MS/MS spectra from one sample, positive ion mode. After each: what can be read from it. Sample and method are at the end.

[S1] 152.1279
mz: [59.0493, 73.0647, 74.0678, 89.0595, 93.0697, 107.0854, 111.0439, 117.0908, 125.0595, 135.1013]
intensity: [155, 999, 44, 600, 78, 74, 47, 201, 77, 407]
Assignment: Mass differences fit NH3 to 135.1013, H2O + NH3 to 117.0908. Tentatively 2-(2-Ethoxyethoxy)ethanol, CCOCCOCCO (C6H14O3, [M+NH4]+). Likely class: Organooxygen compounds. (p = 0.54). Eluted at 1.8 min.
Structure candidates for C6H14O3 [M+NH4]+, most likely first: 2-(2-Ethoxyethoxy)ethanol, CCOCCOCCO: 0.54; none of these: 0.46

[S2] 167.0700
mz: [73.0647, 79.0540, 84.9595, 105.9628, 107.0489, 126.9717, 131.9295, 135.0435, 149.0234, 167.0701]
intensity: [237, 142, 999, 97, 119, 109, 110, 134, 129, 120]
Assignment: Mass differences fit CH4O to 135.0435, C2H4O2 to 107.0489. The ion is C9H11O3+. May be an in-source fragment. Some main peaks are unassigned, so the spectrum may be mixed. Eluted at 2.1 min.

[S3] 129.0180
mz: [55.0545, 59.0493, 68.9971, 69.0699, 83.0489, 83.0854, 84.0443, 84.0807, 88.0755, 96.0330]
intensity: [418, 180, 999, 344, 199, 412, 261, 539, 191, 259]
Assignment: Mass differences fit C2H4O2 to 68.9971. Eluted at 2.0 min.

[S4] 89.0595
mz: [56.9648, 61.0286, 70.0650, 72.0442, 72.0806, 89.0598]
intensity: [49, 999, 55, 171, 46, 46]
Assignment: Mass differences fit C2H4 to 61.0286. [M+H]+ of C4H8O2; a weak lead is Ethyl acetate, CCOC(C)=O or something close to it. (p = 0.51). Eluted at 2.1 min.
Structure candidates for C4H8O2 [M+H]+, most likely first: Ethyl acetate, CCOC(C)=O: 0.42; none of these: 0.58

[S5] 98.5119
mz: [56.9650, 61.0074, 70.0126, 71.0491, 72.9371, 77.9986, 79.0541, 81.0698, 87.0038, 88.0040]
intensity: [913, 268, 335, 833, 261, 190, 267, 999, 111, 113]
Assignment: Not annotated. Eluted at 2.0 min.

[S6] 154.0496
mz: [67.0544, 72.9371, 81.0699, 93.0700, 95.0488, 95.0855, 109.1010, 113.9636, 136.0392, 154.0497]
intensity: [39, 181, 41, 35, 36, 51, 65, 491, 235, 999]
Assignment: Mass differences fit H2O to 136.0392. Likely formula C7H7NO3 ([M+H]+, ion C7H8NO3+). Eluted at 1.8 min.

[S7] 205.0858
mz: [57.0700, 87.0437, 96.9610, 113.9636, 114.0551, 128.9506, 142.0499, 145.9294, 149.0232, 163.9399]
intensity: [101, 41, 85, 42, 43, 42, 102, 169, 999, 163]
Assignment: Mass differences fit C4H8 to 149.0232. [M+H-H2O]+ of C12H14O4; a weak lead is Monobutyl phthalate, CCCCOC(=O)c1ccccc1C(=O)O or something close to it. (p = 0.66). Eluted at 2.0 min.
Structure candidates for C12H14O4 [M+H-H2O]+, most likely first: Monobutyl phthalate, CCCCOC(=O)c1ccccc1C(=O)O: 0.26; none of these: 0.74

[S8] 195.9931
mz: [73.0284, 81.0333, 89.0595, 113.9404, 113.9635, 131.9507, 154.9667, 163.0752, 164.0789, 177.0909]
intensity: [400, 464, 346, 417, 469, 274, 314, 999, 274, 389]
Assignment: No confident match or formula. Eluted at 2.0 min.

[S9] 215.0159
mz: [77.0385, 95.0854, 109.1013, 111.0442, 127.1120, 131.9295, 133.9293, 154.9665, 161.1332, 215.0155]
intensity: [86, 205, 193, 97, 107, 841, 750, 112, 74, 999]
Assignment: The ion is C6H8NaO7+. Another ion of the same compound would help confirm this. Some main peaks are unassigned, so the spectrum may be mixed. Eluted at 2.1 min.

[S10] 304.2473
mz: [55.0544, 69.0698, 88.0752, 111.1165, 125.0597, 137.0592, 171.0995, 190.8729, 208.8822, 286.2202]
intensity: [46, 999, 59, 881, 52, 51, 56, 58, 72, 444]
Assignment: Tentatively 2,2,4-Trimethyl-1,3-pentadienol diisobutyrate, CC(C)C(=O)OCC(C)(C)C(OC(=O)C(C)C)C(C)C (C16H30O4, [M+NH4]+). Likely class: Carboxylic acids and derivatives. (p = 0.65). Eluted at 2.2 min.
Structure candidates for C16H30O4 [M+NH4]+, most likely first: 2,2,4-Trimethyl-1,3-pentadienol diisobutyrate, CC(C)C(=O)OCC(C)(C)C(OC(=O)C(C)C)C(C)C: 0.65; none of these: 0.35

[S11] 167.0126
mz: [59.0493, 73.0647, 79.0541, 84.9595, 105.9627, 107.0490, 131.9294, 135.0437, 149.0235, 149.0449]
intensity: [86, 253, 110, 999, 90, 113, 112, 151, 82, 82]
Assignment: By mass alone: 59.0493 C3H7O+. Eluted at 2.2 min.

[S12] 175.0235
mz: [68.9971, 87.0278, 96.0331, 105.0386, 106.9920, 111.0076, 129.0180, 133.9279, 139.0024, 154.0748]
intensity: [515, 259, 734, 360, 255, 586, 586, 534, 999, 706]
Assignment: Mass differences fit 2 H2O to 139.0024, CH2O2 to 129.0180, CH2O2 + H2O to 111.0076. Likely formula C6H6O6 ([M+H]+, ion C6H7O6+). Eluted at 2.0 min.

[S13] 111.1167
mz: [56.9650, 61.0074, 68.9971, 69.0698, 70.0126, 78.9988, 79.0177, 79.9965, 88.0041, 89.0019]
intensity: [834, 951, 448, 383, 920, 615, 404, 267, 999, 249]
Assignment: Mass differences fit C3H6 to 69.0698. Best ion formula, uncertain: C8H15+. A better scan would help confirm this. Some main peaks are unassigned, so the spectrum may be mixed. Eluted at 1.9 min.

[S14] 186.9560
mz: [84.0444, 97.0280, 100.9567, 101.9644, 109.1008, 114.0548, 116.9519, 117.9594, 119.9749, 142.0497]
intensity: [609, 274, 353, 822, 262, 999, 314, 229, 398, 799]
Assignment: Reads as inorganic or metal-containing ion. A better scan would help confirm this. (p = 0.78). Eluted at 2.0 min.

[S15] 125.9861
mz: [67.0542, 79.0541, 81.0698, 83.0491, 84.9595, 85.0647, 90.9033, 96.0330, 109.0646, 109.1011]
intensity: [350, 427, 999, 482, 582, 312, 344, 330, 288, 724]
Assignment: No annotation. Eluted at 2.1 min.

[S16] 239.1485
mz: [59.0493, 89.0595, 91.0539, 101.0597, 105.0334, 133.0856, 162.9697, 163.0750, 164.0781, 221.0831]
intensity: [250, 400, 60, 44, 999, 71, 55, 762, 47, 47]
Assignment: Tentatively pentaethylene glycol, OCCOCCOCCOCCOCCO (C10H22O6, [M+H]+). (p = 0.51). Eluted at 2.2 min.
Structure candidates for C10H22O6 [M+H]+, most likely first: pentaethylene glycol, OCCOCCOCCOCCOCCO: 0.51; none of these: 0.49

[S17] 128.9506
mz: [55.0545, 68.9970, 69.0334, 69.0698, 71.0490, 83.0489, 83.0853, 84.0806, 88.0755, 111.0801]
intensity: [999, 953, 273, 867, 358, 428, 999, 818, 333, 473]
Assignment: Not annotated. Eluted at 2.2 min.

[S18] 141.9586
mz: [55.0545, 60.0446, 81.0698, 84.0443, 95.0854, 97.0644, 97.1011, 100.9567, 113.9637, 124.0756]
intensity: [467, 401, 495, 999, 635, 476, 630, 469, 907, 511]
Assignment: Likely iron adduct ion: FeC3H4NO2+. (p = 0.97). Eluted at 1.9 min.

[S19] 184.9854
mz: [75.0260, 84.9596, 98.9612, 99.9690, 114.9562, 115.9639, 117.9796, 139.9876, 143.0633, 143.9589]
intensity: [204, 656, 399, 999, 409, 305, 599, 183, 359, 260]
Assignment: Reads as inorganic or metal-containing ion. (p = 0.80). Eluted at 2.1 min.

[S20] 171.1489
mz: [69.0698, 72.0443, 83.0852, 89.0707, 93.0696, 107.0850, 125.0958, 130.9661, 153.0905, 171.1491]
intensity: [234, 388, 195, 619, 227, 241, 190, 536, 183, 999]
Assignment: [M+H]+ of C9H18N2O; a weak lead is 3-Cyclohexyl-1,1-dimethylurea, CN(C)C(=O)NC1CCCCC1 or something close to it. (p = 0.53). Eluted at 2.2 min.
Structure candidates for C9H18N2O [M+H]+, most likely first: 3-Cyclohexyl-1,1-dimethylurea, CN(C)C(=O)NC1CCCCC1: 0.40; none of these: 0.60

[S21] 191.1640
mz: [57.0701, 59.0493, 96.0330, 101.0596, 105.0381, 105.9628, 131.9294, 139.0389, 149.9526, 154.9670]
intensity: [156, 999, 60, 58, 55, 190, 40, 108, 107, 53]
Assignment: Likely formula C10H22O3 ([M+H]+, ion C10H23O3+). (p = 0.79). Eluted at 2.0 min.
Structure candidates for C10H22O3 [M+H]+, most likely first: 1-(1-butoxypropan-2-yloxy)propan-2-ol, CCCCOCC(C)OCC(C)O: 0.18; 2-(2-butoxypropoxy)propan-1-ol, CCCCOC(C)COC(C)CO: 0.05; none of these: 0.77

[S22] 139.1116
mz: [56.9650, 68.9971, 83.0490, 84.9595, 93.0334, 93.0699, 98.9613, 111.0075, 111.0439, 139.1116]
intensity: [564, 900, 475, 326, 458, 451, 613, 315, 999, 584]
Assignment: Mass differences fit C2H6O to 93.0699, C4H8 to 83.0490. The ion is C9H15O+. Some main peaks are unassigned, so the spectrum may be mixed. Eluted at 2.0 min.

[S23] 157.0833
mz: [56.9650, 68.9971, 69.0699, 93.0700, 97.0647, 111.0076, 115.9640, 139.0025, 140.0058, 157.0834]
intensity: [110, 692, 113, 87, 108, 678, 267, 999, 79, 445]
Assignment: Best ion formula, uncertain: C6H14NaO3+. A better scan would help confirm this. Some main peaks are unassigned, so the spectrum may be mixed. Eluted at 1.8 min.

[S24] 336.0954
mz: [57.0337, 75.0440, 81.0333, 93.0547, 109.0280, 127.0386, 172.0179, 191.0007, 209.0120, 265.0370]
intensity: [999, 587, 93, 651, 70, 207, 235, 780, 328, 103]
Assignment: [M+NH4]+ of C9H18O10S; a weak lead is O=S(=O)(O)CC1OC(OCC(O)CO)C(O)C(O)C1O or something close to it. (p = 0.65). Eluted at 2.0 min.
Structure candidates for C9H18O10S [M+NH4]+, most likely first: O=S(=O)(O)CC1OC(OCC(O)CO)C(O)C(O)C1O: 0.65; O=S(=O)(O)CC1OC(OC(CO)CO)C(O)C(O)C1O: 0.09; none of these: 0.26

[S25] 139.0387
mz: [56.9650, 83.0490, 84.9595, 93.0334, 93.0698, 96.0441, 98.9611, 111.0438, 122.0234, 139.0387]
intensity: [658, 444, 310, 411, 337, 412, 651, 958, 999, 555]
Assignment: Mass differences fit CO to 111.0438, CH2O2 to 93.0334. The ion is C7H7O3+. Some main peaks are unassigned, so the spectrum may be mixed. Eluted at 2.2 min.

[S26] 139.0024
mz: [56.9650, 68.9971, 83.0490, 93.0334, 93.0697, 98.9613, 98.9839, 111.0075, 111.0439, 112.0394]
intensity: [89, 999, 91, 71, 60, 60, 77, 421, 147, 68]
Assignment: Mass differences fit CO to 111.0075. The ion is C6H3O4+. A better scan would help confirm this. (p = 0.97). Eluted at 1.8 min.
Structure candidates for C6H4O5 [M+H-H2O]+, most likely first: 4-hydroxy-6-oxopyran-3-carboxylic acid, O=C(O)c1coc(=O)cc1O: 0.13; 2-hydroxy-6-oxopyran-4-carboxylic acid, O=C(O)c1cc(O)oc(=O)c1: 0.08; 4-hydroxy-6-oxopyran-2-carboxylic acid, O=C(O)c1cc(O)cc(=O)o1: 0.07; none of these: 0.72

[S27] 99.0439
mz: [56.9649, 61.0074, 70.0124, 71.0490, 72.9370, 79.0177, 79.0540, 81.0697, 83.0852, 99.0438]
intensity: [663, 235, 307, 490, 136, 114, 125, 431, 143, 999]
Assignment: Mass differences fit CO to 71.0490. Best ion formula, uncertain: C5H7O2+. A better scan would help confirm this. Eluted at 2.2 min.

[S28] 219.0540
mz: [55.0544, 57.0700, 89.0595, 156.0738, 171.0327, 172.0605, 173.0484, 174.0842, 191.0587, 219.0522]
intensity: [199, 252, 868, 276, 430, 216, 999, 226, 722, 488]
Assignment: Mass differences fit CO to 191.0587, CH2O2 to 173.0484. By mass alone: 89.0595 C4H9O2+, 57.0700 C4H9+, 55.0544 C4H7+. Commonly read as 89.0595 (polyethylene glycol unit), though other structures fit. Ranked ion formulas (unconfirmed): C6H11N4O3S+ (63% of fragment height). Eluted at 2.0 min.

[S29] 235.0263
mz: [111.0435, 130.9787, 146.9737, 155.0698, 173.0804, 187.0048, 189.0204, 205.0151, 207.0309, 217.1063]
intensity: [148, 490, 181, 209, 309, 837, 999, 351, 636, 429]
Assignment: Likely iron adduct ion: FeC7H15O5+. (p = 0.77). Eluted at 2.1 min.

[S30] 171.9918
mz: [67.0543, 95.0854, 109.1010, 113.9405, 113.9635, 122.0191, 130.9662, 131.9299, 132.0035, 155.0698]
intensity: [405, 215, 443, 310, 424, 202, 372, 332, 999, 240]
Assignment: Not annotated. Eluted at 2.0 min.

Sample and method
Organisms in the study include: Aspergillaceae sp., Meruliaceae sp.
Instrument: Q Exactive Plus
Study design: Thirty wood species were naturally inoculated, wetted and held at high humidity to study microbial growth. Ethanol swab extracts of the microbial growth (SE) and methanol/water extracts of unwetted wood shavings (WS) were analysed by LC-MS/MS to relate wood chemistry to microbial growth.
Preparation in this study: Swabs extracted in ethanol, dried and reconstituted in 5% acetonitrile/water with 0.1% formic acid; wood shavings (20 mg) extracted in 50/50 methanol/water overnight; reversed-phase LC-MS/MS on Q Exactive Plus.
Material: unwetted wood shavings
Extract: 50/50 methanol/water
Title: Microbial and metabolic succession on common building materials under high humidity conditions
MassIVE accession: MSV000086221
